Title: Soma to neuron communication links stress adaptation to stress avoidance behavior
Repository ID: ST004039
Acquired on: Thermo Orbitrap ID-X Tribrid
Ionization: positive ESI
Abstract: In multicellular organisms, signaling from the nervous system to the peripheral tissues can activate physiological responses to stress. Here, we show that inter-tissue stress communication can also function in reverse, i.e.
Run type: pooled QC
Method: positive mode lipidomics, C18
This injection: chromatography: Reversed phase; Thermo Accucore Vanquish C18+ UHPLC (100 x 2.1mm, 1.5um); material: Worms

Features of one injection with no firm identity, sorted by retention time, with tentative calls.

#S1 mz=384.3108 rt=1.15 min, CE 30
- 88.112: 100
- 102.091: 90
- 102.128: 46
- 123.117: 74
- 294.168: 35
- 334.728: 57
Ion formula probably C22H42NO4+. A better scan would help confirm this.

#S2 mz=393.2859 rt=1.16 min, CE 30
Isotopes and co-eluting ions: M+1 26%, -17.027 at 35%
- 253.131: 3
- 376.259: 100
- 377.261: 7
Ion formula probably C21H37N4O3+.

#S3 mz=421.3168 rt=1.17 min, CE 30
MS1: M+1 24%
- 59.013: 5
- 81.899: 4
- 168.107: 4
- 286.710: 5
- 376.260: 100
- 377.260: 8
Ion formula probably C23H41N4O3+. A better scan would help confirm this.
